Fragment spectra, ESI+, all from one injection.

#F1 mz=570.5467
+ (below 8%): 535.5306 267.2885 119.0849 97.1015 [C7H13+]
++ (8-33%): 554.5424 534.5257 [C35H68NO2+ loss of 2 H2O] 302.3052 [C18H40NO2+] 266.2851 [C18H36N+] 254.2854 [C17H36N+] 81.0694 [C6H9+]
+++ (above 33% of base peak): 570.5463 [C35H72NO4+ (precursor)] 553.5381 552.5350 [C35H70NO3+ loss of H2O] 284.2950 [C18H38NO+]
Which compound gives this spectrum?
A weak lead: Cer 35:0;O3, C35H71NO4, [M+H]+. (p = 0.51). Retention 8.4 min.

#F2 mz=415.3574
+ (below 8%): 205.1224 [C13H17O2+] 163.0741 135.0829 121.0641 85.1026
++ (8-33%): 413.3753 191.1047 177.0890 161.0650 152.0824 149.0973 [C10H13O+] 97.1008 [C7H13+]
+++ (above 33% of base peak): 415.3557 [C28H47O2+ (precursor)] 151.0759 [C9H11O2+]
Identity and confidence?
Tentative composition C28H47O2+. Likely class: Prenol lipids. (p = 0.83). Retention 8.2 min.
Candidates for C28H46O2 [M+H]+, with the chance of each: CC(=CCCC(C)CCCC1(C)CCc2cc(O)c(C)c(C)c2O1)CCCC(C)C: 14%; CC(C)=CCCC(C)CCCC(C)CCCC1(C)CCc2cc(O)c(C)c(C)c2O1: 13%; CC(=CCCC(C)CCCC1(C)CCc2c(C)c(O)cc(C)c2O1)CCCC(C)C: 9%; CC(C)=CCCC(C)CCCC(C)CCCC1(C)CCc2c(C)c(O)cc(C)c2O1: 9%; CC(=CCCC1(C)CCc2cc(O)c(C)c(C)c2O1)CCCC(C)CCCC(C)C: 9%; other: 46%

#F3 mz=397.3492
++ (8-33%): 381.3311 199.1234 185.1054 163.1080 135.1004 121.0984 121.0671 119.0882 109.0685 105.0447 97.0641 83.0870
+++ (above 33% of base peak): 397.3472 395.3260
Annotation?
Tentative composition C28H45O+. A better scan would help confirm this. Some main peaks are unassigned, so the spectrum may be mixed. Retention 8.4 min.

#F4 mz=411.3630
+ (below 8%): 314.2565 177.1231 163.1490 [C12H19+] 147.1154 137.1334 [C10H17+] 121.1026 [C9H13+] 111.1165 [C8H15+] 109.1022 [C8H13+] 83.0861 [C6H11+] 81.0702 [C6H9+]
++ (8-33%): 313.2498 109.0643 [C7H9O+]
+++ (above 33% of base peak): 411.3618 [C29H47O+ (precursor)] 97.0649 [C6H9O+]
What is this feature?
Likely formula C29H46O ([M+H]+, ion C29H47O+). (p = 0.71). Retention 8.7 min.
Candidates for C29H46O [M+H]+, with the chance of each: Stigmasta-4,22-dien-3-one, CCC(C=CC(C)C1CCC2C3CCC4=CC(=O)CCC4(C)C3CCC12C)C(C)C: 20%; CCC(=CCC(C)C)C(C)C1CCC2C3CCC4=CC(=O)CCC4(C)C3CCC12C: 8%; C=C(CCC(C)C1CCC2C3CCC4=CC(=O)CCC4(C)C3CCC12C)C(C)(C)C: 6%; C=C(C)C(C)(C)CCC(C)C1CCC2C3CCC4=CC(=O)CCC4(C)C3CCC12C: 5%; other: 61%

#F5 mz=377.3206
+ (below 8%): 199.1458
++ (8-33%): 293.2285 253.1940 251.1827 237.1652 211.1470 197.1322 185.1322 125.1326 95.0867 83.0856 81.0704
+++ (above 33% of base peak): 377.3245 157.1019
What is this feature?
Formula candidates: C28H41+ (score 0.70, explains 61%). Assuming C28H41+: fragments: 293.2285 C22H29+, 237.1652 C18H21+, 197.1322 C15H17+, 185.1322 C14H17+, 157.1019 C12H13+, 125.1326 C9H17+, 95.0867 C7H11+, 83.0856 C6H11+, 81.0704 C6H9+. Retention 8.6 min.

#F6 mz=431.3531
+ (below 8%): 203.1072 [C13H15O2+] 193.0862 [C11H13O3+] 137.0595 [C8H9O2+] 85.1012 [C6H13+]
++ (8-33%): 429.3757 413.3440 [C28H45O2+ loss of H2O] 207.1021 [C12H15O3+] 165.0917 [C10H13O2+] 165.0558 [C9H9O3+] 151.0764 [C9H11O2+] 116.9959
+++ (above 33% of base peak): 431.3524 [C28H47O3+ (precursor)] 167.0716 [C9H11O3+] 98.9846
What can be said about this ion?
Tentative composition C28H47O3+. A better scan would help confirm this. (p = 0.82). Retention 8.3 min.

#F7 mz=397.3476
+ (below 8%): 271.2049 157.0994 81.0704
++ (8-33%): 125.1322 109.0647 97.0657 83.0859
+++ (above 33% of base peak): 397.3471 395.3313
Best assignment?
Likely formula C28H44O ([M+H]+, ion C28H45O+). Retention 8.6 min.

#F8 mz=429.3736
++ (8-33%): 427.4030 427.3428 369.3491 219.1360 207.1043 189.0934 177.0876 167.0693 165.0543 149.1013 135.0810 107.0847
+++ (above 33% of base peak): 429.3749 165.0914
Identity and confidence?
The ion is C29H49O2+. Retention 8.4 min.

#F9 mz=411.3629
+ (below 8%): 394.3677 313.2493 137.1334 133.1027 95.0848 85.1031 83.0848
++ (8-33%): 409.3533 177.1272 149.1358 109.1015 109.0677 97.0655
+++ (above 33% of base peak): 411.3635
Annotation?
Tentative composition C29H47O+. Retention 8.6 min.

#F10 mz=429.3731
+ (below 8%): 219.1365 207.1024 166.0953 165.0553 85.1027
++ (8-33%): 205.1221 [C13H17O2+] 191.1067 [C12H15O2+] 177.0904 167.0708 163.1123 [C11H15O+] 151.0763 [C9H11O2+] 149.0950
+++ (above 33% of base peak): 429.3738 [C29H49O2+ (precursor)] 165.0917 [C10H13O2+]
Annotation?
The ion is C29H49O2+. A better scan would help confirm this. (p = 0.96). Retention 8.2 min.

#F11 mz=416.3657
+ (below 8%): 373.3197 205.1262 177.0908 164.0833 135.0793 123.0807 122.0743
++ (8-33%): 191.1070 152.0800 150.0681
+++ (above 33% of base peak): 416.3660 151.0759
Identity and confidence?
Formula candidates: C24H51NO2P+ (score 0.09, explains 57%). Retention 8.7 min.

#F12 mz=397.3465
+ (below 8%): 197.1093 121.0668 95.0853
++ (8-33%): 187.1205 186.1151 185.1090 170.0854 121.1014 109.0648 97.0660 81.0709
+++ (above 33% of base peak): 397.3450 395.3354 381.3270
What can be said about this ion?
The ion is C28H45O+. A better scan would help confirm this. Retention 8.4 min.

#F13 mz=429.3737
+ (below 8%): 247.1718 233.1526 219.1382 [C14H19O2+] 191.1069 [C12H15O2+] 177.0903 166.0944 149.0979 137.0965 [C9H13O+] 135.0825 85.1020 [C6H13+]
++ (8-33%): 205.1218 [C13H17O2+] 163.1111
+++ (above 33% of base peak): 429.3716 [C29H49O2+ (precursor)] 165.0919 [C10H13O2+]
Identity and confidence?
The ion is C29H49O2+. A better scan would help confirm this. (p = 0.97). Retention 8.2 min.

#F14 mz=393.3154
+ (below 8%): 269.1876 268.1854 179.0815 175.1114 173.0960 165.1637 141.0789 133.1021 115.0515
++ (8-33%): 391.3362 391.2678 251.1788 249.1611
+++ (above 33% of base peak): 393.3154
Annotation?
Tentative composition C28H41O+. A better scan would help confirm this. Retention 8.3 min.

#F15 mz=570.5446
+ (below 8%): 267.2891 119.0869 [C9H11+] 83.0852 [C6H11+]
++ (8-33%): 553.5391 534.5222 510.4909 [C32H64NO3+ loss of C3H8O] 302.3034 285.3009 266.2847 [C18H36N+] 123.1179 [C9H15+] 95.0865 [C7H11+]
+++ (above 33% of base peak): 570.5447 [C35H72NO4+ (precursor)] 552.5341 [C35H70NO3+ loss of H2O] 284.2957 [C18H38NO+]
Identity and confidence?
A weak lead: Cer 35:0;O3, C35H71NO4, [M+H]+. (p = 0.51). Retention 8.4 min.

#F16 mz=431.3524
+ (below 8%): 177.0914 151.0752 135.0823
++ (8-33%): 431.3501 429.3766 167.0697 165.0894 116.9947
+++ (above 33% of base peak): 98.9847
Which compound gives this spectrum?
Tentative composition C28H47O3+. A better scan would help confirm this. Some main peaks are unassigned, so the spectrum may be mixed. Retention 8.3 min.

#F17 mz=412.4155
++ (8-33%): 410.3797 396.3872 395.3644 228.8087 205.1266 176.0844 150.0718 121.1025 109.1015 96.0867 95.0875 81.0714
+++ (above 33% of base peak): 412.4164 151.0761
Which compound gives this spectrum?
Tentative composition C26H54NO2+. Retention 8.3 min.

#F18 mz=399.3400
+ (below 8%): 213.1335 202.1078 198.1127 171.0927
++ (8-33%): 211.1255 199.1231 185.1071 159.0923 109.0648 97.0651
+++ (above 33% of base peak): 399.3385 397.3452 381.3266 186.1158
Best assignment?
Fragments with one fitting formula: 159.0923 C10H11N2+. Retention 8.4 min.

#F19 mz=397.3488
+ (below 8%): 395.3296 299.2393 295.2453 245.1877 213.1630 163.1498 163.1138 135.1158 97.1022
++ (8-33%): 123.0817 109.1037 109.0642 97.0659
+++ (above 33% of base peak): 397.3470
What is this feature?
The ion is C28H45O+. A better scan would help confirm this. Retention 8.3 min.

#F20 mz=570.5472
+ (below 8%): 554.5415 535.5294 302.3035 285.2981 268.2643 [C17H34NO+] 95.0852 [C7H11+]
++ (8-33%): 553.5386 534.5271 [C35H68NO2+ loss of 2 H2O] 266.2845 [C18H36N+] 254.2860 [C17H36N+] 81.0699 [C6H9+]
+++ (above 33% of base peak): 570.5446 [C35H72NO4+ (precursor)] 552.5361 [C35H70NO3+ loss of H2O] 284.2966 [C18H38NO+]
What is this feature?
A weak lead: Cer 35:0;O3, C35H71NO4, [M+H]+. (p = 0.52). Retention 8.4 min.

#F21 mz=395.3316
+ (below 8%): 273.2223 [C19H29O+ loss of C9H14] 271.2055 [C19H27O+ loss of C9H16] 237.1653 [C18H21+ loss of C10H22O] 145.1021 [C11H13+] 133.1004 129.0676 121.1028 109.0649 [C7H9O+] 107.0498 [C7H7O+] 97.0631 83.0849 [C6H11+]
++ (8-33%): 125.1321 [C9H17+] 81.0707 [C6H9+]
+++ (above 33% of base peak): 395.3310 [C28H43O+ (precursor)]
Identity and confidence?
Tentative composition C28H43O+. (p = 0.59). Retention 8.6 min.
Candidates for C28H42O [M+H]+, with the chance of each: CC(C)C(C)C=CC(C)C1CCC2C3=CC(=O)C45CC4CCC5(C)C3CCC21C: 13%; CC(C)C(C)C=CC(C)C1CCC2C3C=CC4=CC(=O)CCC4(C)C3CCC12C: 8%; C=CC(C)CCCC(C)C1CCC2C3C=CC4=CC(=O)CCC4(C)C3CCC12C: 7%; C=CCOc1ccc(C2CCC3CC(C4CCC(CCC)CC4)CCC3C2)cc1: 4%; CC(C)C(C)C=CC(C)C1CCC2C1CCC1C3(C)CCC(=O)C=C3C=CC21C: 4%; other: 64%

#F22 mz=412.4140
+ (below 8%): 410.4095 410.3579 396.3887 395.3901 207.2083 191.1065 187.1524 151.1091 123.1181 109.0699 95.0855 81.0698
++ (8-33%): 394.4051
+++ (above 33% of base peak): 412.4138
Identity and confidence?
Tentative composition C26H54NO2+. Retention 8.3 min.

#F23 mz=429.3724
+ (below 8%): 275.2734 [C20H35+ loss of C9H14O2] 179.0668 127.0559
++ (8-33%): 427.3925 369.3449 205.1213 177.0915 [C11H13O2+] 167.0696 163.1145 149.0018 85.1026 81.0781
+++ (above 33% of base peak): 429.3727 [C29H49O2+ (precursor)] 165.0909 [C10H13O2+]
Which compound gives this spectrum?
Tentative composition C29H49O2+. (p = 0.83). Retention 8.4 min.

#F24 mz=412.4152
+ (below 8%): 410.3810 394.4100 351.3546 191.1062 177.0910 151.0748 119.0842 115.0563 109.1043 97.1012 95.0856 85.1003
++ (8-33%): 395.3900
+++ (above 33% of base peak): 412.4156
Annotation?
[M+H]+ of C26H53NO2; a weak lead is NAE 24:0, CCCCCCCCCCCCCCCCCCCCCCCC(=O)NCCO or something close to it. Retention 8.3 min.

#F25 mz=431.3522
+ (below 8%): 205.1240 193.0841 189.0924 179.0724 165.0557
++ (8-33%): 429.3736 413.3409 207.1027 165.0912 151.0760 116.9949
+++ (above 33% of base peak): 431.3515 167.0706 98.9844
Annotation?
Tentative composition C28H47O3+. A better scan would help confirm this. Retention 8.2 min.

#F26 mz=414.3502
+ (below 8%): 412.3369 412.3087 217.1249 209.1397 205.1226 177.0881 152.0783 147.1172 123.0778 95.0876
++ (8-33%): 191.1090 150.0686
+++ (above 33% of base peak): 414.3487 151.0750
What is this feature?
Fragments with one fitting formula: 147.1172 C11H15+. Formula candidates: C24H49NO2P+ (score 0.12, explains 41%). Retention 8.4 min.

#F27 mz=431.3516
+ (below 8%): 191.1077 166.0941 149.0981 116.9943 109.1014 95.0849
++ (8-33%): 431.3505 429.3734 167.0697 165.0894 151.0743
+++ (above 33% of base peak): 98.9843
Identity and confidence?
Tentative composition C28H47O3+. A better scan would help confirm this. Some main peaks are unassigned, so the spectrum may be mixed. Retention 8.3 min.

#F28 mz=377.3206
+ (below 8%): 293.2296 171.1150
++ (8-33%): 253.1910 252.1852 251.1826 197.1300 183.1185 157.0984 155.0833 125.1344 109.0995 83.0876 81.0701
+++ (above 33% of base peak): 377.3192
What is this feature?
Fragments with one fitting formula: 81.0701 C6H9+. Retention 8.6 min.

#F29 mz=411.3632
+ (below 8%): 409.3522 313.2441 149.1319 135.1190 133.1020 [C10H13+] 123.1151 119.0852 [C9H11+] 109.1021 [C8H13+] 107.0844 95.0858 [C7H11+] 81.0710 [C6H9+]
++ (8-33%): 109.0652 [C7H9O+] 97.0642 [C6H9O+]
+++ (above 33% of base peak): 411.3633 [C29H47O+ (precursor)]
Best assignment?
Tentative composition C29H47O+. (p = 0.64). Retention 8.6 min.
Candidates for C29H46O [M+H]+, with the chance of each: Stigmasta-4,22-dien-3-one, CCC(C=CC(C)C1CCC2C3CCC4=CC(=O)CCC4(C)C3CCC12C)C(C)C: 15%; CC(C)=C(C)CCC(C)C1CCC2C3C(C)CC4=CC(=O)CCC4(C)C3CCC12C: 9%; C=C(CCC(C)C1CCC2C3CCC4=CC(=O)CCC4(C)C3CCC12C)C(C)CC: 4%; CC=C(CCC(C)C1CCC2C3CCC4=CC(=O)CCC4(C)C3CCC12C)C(C)C: 4%; C=C(CCC(C)C1CCC2C3CCC4=CC(=O)CCC4(C)C3CCC12C)C(C)(C)C: 4%; other: 64%

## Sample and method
Sample origin: Homo sapiens
Mass spectrometer: maXis
Material: feces (swab extract)
Extract: 90% ethanol
Title: AMG 500 09202016
